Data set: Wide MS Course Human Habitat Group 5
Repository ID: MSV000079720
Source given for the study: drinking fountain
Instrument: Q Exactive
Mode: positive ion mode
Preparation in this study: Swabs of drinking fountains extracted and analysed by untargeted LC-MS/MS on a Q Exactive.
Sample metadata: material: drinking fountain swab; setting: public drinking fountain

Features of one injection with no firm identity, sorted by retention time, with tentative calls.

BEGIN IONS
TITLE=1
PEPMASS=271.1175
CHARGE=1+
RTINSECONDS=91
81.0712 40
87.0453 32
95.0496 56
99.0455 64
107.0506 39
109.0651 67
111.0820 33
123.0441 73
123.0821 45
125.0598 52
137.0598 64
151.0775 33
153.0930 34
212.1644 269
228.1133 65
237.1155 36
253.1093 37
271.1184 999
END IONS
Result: Tentative composition C13H19O6+. This spectrum alone may not be enough to confirm it.

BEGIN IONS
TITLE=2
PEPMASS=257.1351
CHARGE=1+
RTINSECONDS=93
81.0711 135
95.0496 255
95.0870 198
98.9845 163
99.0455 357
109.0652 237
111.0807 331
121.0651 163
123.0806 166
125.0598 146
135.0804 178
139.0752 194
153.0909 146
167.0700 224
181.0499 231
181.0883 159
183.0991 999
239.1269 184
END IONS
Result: No confident match or formula.

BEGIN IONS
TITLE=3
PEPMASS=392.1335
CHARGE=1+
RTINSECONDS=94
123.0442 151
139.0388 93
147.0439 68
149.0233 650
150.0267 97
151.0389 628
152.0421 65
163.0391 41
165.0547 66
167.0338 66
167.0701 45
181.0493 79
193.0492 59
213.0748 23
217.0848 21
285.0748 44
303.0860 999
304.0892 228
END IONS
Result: Ion C19H22NO8+, likely [M+NH4]+ of C19H18O8; structure open. Estimated probability 0.89.
Fragment ions: 303.0860 C16H15O6+ loss of C3H7NO2; 285.0748 C16H13O5+ loss of C3H9NO3; 193.0492 C10H9O4+ loss of C9H13NO4; 181.0493 C9H9O4+; 167.0701 C9H11O3+; 167.0338 C8H7O4+; 165.0547 C9H9O3+; 163.0391 C9H7O3+; 151.0389 C8H7O3+; 149.0233 C8H5O3+; 147.0439 C9H7O2+; 139.0388 C7H7O3+; 123.0442 C7H7O2+

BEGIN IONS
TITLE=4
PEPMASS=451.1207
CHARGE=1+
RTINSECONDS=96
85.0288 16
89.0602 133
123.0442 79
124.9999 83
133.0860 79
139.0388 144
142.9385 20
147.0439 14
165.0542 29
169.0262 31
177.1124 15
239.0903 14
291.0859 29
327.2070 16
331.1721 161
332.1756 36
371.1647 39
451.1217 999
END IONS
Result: Losses from the precursor: SO3 to 371.1647. Fragments with one fitting formula: 139.0388 C7H7O3+, 123.0442 C7H7O2+, 89.0602 C4H9O2+, 85.0288 C4H5O2+. Often a marker: 89.0602 (polyethylene glycol unit); isomers are possible.

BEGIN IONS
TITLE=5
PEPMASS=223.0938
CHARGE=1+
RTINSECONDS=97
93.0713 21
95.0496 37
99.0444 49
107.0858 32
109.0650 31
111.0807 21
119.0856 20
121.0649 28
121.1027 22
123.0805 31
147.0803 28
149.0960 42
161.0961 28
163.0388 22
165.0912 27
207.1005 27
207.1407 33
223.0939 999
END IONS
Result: Ion C10H16NaO4+, likely [M+Na]+ of C10H16O4; structure open. Estimated probability 0.86.
Fragment ions: 223.0939 C10H16NaO4+ (precursor); 165.0912 C10H13O2+ loss of H3NaO2; 149.0960 C10H13O+ loss of H3NaO3; 147.0803 C10H11O+ loss of H5NaO3; 123.0805 C8H11O+ loss of C2H5NaO3; 121.0649 C8H9O+ loss of C2H7NaO3; 119.0856 C9H11+ loss of CH5NaO4; 111.0807 C7H11O+ loss of C3H5NaO3; 109.0650 C7H9O+ loss of C3H7NaO3; 107.0858 C8H11+ loss of C2H5NaO4; 99.0444 C5H7O2+ loss of C5H9NaO2; 95.0496 C6H7O+ loss of C4H9NaO3

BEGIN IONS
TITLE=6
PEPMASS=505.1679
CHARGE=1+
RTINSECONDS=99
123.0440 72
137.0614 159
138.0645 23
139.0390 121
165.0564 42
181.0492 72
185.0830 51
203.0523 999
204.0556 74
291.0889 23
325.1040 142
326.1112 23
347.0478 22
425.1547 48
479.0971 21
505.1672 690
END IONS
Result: Tentatively Hovetrichoside A, COc1cc(C(CO)C(OC2OC(CO)C(O)C(O)C2O)c2ccc(O)c(OC)c2)ccc1O or a related isomer (C23H30O11, [M+Na]+). Likely class: Stilbenes. Estimated probability 0.62.
Structure candidates for C23H30O11 [M+Na]+, most likely first: Hovetrichoside A, COc1cc(C(CO)C(OC2OC(CO)C(O)C(O)C2O)c2ccc(O)c(OC)c2)ccc1O: 62%; other: 38%
Fragment ions: 505.1672 C23H30NaO11+ (precursor); 325.1040 C17H18NaO5+ loss of C6H12O6; 203.0523 C6H12NaO6+; 181.0492 C9H9O4+; 139.0390 C7H7O3+; 123.0440 C7H7O2+

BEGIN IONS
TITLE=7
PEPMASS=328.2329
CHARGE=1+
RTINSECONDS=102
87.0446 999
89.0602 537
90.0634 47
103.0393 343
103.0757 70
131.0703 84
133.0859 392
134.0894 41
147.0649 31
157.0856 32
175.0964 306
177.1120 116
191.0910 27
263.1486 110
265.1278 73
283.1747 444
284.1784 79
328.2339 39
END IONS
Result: Ion C14H34NO7+, likely [M+NH4]+ of C14H30O7; structure open. Likely class: Organooxygen compounds. Estimated probability 0.78.
Structure candidates for C14H30O7 [M+NH4]+, most likely first: CCOCCOCCOCCOCCOCCOCCO: 30%; 2-[2-[2-[2-(2,2-diethoxyethoxy)ethoxy]ethoxy]ethoxy]ethanol, CCOC(COCCOCCOCCOCCO)OCC: 3%; other: 67%
Fragment ions: 328.2339 C14H34NO7+ (precursor); 283.1747 C12H27O7+ loss of C2H7N; 177.1120 C8H17O4+ loss of C6H17NO3; 175.0964 C8H15O4+ loss of C6H19NO3; 131.0703 C6H11O3+ loss of C8H23NO4; 103.0757 C5H11O2+; 103.0393 C4H7O3+; 89.0602 C4H9O2+; 87.0446 C4H7O2+

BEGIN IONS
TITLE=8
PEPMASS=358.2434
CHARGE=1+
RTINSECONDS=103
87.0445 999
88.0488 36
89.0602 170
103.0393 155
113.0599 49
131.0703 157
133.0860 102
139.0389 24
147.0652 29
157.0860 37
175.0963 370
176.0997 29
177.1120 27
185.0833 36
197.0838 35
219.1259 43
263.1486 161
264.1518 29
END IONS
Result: Tentative composition C15H36NO8+. This spectrum alone may not be enough to confirm it. Estimated probability 0.60.
Fragment ions: 263.1486 C12H23O6+ loss of C3H13NO2; 175.0963 C8H15O4+ loss of C7H21NO4; 131.0703 C6H11O3+; 113.0599 C6H9O2+; 103.0393 C4H7O3+; 89.0602 C4H9O2+; 87.0445 C4H7O2+

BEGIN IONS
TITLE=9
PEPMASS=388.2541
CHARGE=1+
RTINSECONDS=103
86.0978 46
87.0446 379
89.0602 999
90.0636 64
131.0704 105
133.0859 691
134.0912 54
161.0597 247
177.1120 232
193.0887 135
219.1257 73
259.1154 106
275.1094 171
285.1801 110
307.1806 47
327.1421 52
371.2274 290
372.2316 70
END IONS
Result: [M+NH4]+ of C16H34O9; probably Octaethylene glycol, OCCOCCOCCOCCOCCOCCOCCOCCO or a near isomer. Likely class: Organooxygen compounds. Estimated probability 0.89.
Structure candidates for C16H34O9 [M+NH4]+, most likely first: Octaethylene glycol, OCCOCCOCCOCCOCCOCCOCCOCCO: 44%; other: 56%
Fragment ions: 371.2274 C16H35O9+ loss of NH3; 177.1120 C8H17O4+; 161.0597 C10H9O2+; 131.0704 C6H11O3+; 89.0602 C4H9O2+; 87.0446 C4H7O2+

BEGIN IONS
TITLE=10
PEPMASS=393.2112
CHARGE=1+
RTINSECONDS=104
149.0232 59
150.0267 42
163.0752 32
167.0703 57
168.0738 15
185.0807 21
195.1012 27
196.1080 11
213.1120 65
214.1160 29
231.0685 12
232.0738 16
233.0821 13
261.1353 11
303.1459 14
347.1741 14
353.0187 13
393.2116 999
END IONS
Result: Tentatively Octaethylene glycol, OCCOCCOCCOCCOCCOCCOCCOCCO (C16H34O9, [M+Na]+). Another ion of the same compound would help confirm this. Estimated probability 0.66.
Fragment ions: 393.2116 C16H34NaO9+ (precursor); 213.1120 C11H17O4+ loss of C5H17NaO5; 195.1012 C11H15O3+ loss of C5H19NaO6; 185.0807 C9H13O4+; 167.0703 C9H11O3+; 163.0752 C10H11O2+; 149.0232 C8H5O3+

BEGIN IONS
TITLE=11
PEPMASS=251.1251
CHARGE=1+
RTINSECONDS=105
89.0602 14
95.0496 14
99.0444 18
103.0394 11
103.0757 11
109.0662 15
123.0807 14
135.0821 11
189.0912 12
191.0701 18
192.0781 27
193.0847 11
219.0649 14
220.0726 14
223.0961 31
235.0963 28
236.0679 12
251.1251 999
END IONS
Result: Ion C12H20NaO4+, likely [M+Na]+ of C12H20O4; structure open.

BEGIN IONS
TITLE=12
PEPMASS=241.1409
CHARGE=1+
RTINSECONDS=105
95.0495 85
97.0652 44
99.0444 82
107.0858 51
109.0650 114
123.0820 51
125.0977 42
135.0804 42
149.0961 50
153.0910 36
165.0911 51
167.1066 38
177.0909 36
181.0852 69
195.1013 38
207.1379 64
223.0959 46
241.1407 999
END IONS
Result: Unassigned.

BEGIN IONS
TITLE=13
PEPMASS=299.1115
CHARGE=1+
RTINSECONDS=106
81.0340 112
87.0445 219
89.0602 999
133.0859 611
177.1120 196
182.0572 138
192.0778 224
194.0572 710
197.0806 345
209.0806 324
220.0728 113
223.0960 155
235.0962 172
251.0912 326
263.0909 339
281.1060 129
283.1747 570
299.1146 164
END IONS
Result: Ion C14H19O7+, likely [M+H]+ of C14H18O7; structure open. Estimated probability 0.82.
Fragment ions: 299.1146 C14H19O7+ (precursor); 263.0909 C14H15O5+ loss of 2 H2O; 251.0912 C13H15O5+ loss of CH4O2; 235.0962 C13H15O4+ loss of CH2O2 + H2O; 223.0960 C12H15O4+ loss of C2H4O3; 220.0728 C12H12O4+•; 209.0806 C11H13O4+ loss of C3H6O3; 197.0806 C10H13O4+ loss of C4H6O3; 194.0572 C10H10O4+•; 192.0778 C11H12O3+•; 182.0572 C9H10O4+•; 89.0602 C4H9O2+; 87.0445 C4H7O2+; 81.0340 C5H5O+

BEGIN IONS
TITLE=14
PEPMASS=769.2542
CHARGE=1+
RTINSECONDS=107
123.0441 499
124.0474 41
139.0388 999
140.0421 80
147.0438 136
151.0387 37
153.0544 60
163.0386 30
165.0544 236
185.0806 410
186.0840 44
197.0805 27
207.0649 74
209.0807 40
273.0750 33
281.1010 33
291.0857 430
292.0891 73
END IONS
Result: Tentative composition C35H45O19+. Estimated probability 0.67.
Fragment ions: 291.0857 C15H15O6+; 209.0807 C11H13O4+; 207.0649 C11H11O4+; 185.0806 C9H13O4+; 165.0544 C9H9O3+; 153.0544 C8H9O3+; 147.0438 C9H7O2+; 139.0388 C7H7O3+; 123.0441 C7H7O2+

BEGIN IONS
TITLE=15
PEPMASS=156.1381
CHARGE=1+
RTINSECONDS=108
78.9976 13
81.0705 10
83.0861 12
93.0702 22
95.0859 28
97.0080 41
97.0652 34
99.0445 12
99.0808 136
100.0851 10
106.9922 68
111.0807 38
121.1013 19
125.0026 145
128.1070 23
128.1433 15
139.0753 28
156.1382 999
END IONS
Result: Composition C9H18NO+; not identified further. Estimated probability 0.94.
Fragment ions: 156.1382 C9H18NO+ (precursor); 128.1433 C8H18N+ loss of CO; 128.1070 C7H14NO+ loss of C2H4; 121.1013 C9H13+ loss of H2O + NH3; 111.0807 C7H11O+ loss of C2H7N; 99.0808 C6H11O+ loss of C3H7N; 97.0652 C6H9O+ loss of C3H9N; 95.0859 C7H11+ loss of C2H7NO; 93.0702 C7H9+ loss of C2H9NO; 83.0861 C6H11+ loss of C3H7NO; 81.0705 C6H9+ loss of C3H9NO
